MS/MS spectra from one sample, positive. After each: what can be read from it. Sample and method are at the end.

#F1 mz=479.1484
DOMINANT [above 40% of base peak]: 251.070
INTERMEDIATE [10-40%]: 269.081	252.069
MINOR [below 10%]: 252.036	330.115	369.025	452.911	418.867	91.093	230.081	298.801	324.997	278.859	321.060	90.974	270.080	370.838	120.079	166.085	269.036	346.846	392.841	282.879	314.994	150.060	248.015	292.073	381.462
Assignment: Ion formula C28H24NaO6+; adduct and structure open. This scan alone may not settle the call. Confidence 0.94. Observed at 0.8 min.
Annotated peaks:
  269.081 C16H13O4+

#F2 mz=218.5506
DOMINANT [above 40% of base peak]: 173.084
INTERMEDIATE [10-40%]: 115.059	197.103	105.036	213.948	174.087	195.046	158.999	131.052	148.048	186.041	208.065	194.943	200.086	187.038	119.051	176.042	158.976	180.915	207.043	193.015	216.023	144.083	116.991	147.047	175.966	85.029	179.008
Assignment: Unknown. Observed at 1.5 min.

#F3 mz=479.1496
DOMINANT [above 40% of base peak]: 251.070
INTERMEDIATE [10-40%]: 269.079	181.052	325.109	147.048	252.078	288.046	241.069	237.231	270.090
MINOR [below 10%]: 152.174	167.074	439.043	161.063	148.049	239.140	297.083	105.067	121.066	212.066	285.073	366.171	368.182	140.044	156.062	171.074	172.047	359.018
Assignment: Best ion formula, uncertain: C28H24NaO6+. This scan alone may not settle the call. Confidence 0.71. Observed at 1.8 min.
Annotated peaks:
  251.070 C16H11O3+
  325.109 C19H17O5+

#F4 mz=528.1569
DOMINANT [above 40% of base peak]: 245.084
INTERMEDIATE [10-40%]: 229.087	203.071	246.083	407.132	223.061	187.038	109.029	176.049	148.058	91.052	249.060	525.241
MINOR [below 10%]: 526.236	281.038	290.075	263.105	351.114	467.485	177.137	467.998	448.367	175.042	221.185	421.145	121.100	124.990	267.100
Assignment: C23H30NO11S+; most likely C23H29NO11S as [M+H]+. No structure assigned. This scan alone may not settle the call. Confidence 0.72. Observed at 2.1 min.
Annotated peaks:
  109.029 C6H5O2+
  121.100 C9H13+
  124.990 C2H5O4S+
  175.042 C7H11O3S+
  187.038 C11H7O3+
  203.071 C12H11O3+
  223.061 C11H11O5+
  246.083 C6H16NO9+
  263.105 C18H15O2+
  267.100 C17H15O3+
  407.132 C20H23O9+
Ranked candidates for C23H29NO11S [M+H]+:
  CC1(C)Oc2ccc3ccc(=O)oc3c2C(SCC(N)C(=O)O)C1OC1OC(CO)C(O)C(O)C1O (in silico): 0.14
  something else: 0.86

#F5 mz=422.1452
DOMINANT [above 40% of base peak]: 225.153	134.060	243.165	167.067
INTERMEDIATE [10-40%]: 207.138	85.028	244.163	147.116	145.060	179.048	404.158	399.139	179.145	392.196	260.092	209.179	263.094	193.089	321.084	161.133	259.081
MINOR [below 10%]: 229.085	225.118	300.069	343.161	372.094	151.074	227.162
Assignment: Neutral losses: C6H10O5 to 260.092. Small ions: 161.133 C12H17+, 145.060 C5H9N2O3+. Observed at 2.2 min.

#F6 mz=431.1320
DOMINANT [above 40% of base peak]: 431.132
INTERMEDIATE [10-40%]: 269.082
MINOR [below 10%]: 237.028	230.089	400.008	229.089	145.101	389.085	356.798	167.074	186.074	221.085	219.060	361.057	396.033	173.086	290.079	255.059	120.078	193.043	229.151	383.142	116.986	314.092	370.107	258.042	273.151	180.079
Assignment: Best ion formula, uncertain: C20H24NaO9+. Another ion of the same compound would help confirm this. Observed at 2.4 min.

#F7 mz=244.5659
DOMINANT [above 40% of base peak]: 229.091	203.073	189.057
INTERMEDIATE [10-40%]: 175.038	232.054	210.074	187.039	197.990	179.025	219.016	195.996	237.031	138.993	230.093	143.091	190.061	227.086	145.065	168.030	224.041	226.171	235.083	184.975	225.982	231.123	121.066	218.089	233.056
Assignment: Unknown. Observed at 2.4 min.

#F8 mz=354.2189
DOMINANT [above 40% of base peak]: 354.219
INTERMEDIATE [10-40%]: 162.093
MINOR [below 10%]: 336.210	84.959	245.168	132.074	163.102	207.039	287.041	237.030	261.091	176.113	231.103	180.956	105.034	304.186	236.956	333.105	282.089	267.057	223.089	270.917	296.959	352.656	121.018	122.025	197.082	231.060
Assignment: Best ion formula, uncertain: C21H28N3O2+. This scan alone may not settle the call. Observed at 2.7 min.

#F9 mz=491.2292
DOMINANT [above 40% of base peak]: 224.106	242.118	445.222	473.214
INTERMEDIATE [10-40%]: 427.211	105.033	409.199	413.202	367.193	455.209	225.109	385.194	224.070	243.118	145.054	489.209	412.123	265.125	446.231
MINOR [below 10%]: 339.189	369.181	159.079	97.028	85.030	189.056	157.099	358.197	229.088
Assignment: Best ion formula, uncertain: C26H35O9+. Another ion of the same compound would help confirm this. Confidence 0.63. Observed at 3.0 min.
Annotated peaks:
  97.028 C5H5O2+
  105.033 C7H5O+
  189.056 C11H9O3+
  265.125 C11H21O7+
  409.199 C25H29O5+ (CH6O4 lost)
  427.211 C25H31O6+ (CH2O2 + H2O lost)
  445.222 C25H33O7+ (CH2O2 lost)
  455.209 C26H31O7+ (2 H2O lost)
  473.214 C26H33O8+ (H2O lost)

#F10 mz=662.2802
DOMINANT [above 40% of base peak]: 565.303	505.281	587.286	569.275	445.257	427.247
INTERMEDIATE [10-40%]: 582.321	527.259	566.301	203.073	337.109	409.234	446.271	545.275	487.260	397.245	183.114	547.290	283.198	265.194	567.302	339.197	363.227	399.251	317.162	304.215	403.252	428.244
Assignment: Best ion formula, uncertain: C30H48NO13S+. This scan alone may not settle the call. Confidence 0.77. Observed at 3.2 min.
Annotated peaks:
  203.073 C9H15O3S+
  265.194 C20H25+
  397.245 C18H37O9+
  399.251 C25H35O4+
  403.252 C21H39O5S+
  445.257 C26H37O6+
  545.275 C27H45O9S+
  547.290 C27H47O9S+
  565.303 C30H45O10+ (H3NO3S lost)
  569.275 C29H45O9S+ (CH3NO4 lost)
  582.321 C30H48NO10+ (SO3 lost)
  587.286 C29H47O10S+ (CHNO3 lost)

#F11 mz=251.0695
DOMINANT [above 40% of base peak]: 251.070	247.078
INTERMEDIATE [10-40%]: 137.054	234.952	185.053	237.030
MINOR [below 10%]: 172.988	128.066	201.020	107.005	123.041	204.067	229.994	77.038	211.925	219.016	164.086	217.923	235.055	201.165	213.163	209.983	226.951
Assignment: Best ion formula, uncertain: C14H12NaO3+. Another ion of the same compound would help confirm this. Observed at 3.5 min.

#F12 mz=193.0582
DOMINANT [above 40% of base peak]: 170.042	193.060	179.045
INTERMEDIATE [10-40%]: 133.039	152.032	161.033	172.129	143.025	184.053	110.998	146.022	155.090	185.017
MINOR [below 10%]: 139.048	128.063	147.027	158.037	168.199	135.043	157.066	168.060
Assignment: Reads as calcium adduct ion (CaC6H17O2S+). Confidence 0.60. Observed at 6.2 min.

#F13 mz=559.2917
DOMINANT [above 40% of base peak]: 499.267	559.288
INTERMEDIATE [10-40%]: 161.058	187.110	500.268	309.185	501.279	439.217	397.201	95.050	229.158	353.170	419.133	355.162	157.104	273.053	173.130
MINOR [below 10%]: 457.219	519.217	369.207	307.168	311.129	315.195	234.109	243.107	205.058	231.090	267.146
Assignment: Best ion formula, uncertain: C31H43O9+. This scan alone may not settle the call. Confidence 0.78. Observed at 6.5 min.
Annotated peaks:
  95.050 C6H7O+
  161.058 C10H9O2+
  187.110 C13H15O+
  229.158 C16H21O+
  243.107 C8H19O8+
  267.146 C11H23O7+
  307.168 C21H23O2+
  309.185 C21H25O2+
  311.129 C19H19O4+
  315.195 C20H27O3+
  369.207 C23H29O4+
  397.201 C24H29O5+
  419.133 C21H23O9+
  457.219 C26H33O7+
  499.267 C29H39O7+ (C2H4O2 lost)
  559.288 precursor

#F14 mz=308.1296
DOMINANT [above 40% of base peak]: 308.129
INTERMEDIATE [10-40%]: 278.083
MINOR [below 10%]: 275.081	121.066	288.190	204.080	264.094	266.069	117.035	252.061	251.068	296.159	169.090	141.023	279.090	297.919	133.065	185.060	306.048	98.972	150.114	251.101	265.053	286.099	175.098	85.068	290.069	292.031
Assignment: Ion formula C19H18NO3+; adduct and structure open. This scan alone may not settle the call. Observed at 7.3 min.

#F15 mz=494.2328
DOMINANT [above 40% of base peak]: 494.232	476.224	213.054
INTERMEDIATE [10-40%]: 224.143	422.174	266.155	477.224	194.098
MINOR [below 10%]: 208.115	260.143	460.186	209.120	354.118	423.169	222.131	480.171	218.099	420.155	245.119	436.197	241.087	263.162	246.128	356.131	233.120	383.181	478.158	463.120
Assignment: Ranked ion formulas (unconfirmed): C24H36N3O6S+ 0.19. Neutral losses: H2O to 476.224. Observed at 7.3 min.

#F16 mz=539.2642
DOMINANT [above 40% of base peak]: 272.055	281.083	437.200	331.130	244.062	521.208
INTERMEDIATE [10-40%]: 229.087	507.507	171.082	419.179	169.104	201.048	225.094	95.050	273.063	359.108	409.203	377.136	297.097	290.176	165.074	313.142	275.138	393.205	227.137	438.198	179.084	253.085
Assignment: Best ion formula, uncertain: C31H39O8+. This scan alone may not settle the call. Observed at 7.5 min.

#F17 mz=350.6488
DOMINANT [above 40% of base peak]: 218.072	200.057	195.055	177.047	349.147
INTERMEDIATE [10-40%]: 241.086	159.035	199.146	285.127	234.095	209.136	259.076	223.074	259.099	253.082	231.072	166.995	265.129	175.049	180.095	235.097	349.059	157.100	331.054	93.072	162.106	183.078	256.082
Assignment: Unassigned. Observed at 7.5 min.

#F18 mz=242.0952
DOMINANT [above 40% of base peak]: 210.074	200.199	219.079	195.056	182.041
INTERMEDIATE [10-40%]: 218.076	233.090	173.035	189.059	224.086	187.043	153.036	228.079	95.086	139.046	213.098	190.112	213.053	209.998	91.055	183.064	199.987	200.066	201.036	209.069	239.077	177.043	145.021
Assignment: Small ions: 95.086 C7H11+, 91.055 C7H7+. Observed at 8.3 min.

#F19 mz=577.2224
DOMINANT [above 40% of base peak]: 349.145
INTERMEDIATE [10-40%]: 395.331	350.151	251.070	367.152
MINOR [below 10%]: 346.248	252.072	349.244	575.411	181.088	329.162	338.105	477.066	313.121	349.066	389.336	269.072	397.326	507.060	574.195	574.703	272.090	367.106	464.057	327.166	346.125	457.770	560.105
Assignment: Best ion formula, uncertain: C32H31FN4NaO4+. Confidence 0.60. Observed at 8.3 min.
Ranked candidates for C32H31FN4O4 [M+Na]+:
  CCCn1c(=O)c2[nH]c(-c3ccc(OC(C(=O)Nc4ccc(F)cc4)c4ccccc4)cc3)cc2n(CCC)c1=O: 0.29
  something else: 0.71

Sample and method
Species: Citrus sinensis
Acquired on: maXis 4G
Preparation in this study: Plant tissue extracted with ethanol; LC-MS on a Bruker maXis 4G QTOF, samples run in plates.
Hlb disease rating: 1
Strain: Hamlin
Material: Roots
Genotype: rootstock: Swingle
Dataset: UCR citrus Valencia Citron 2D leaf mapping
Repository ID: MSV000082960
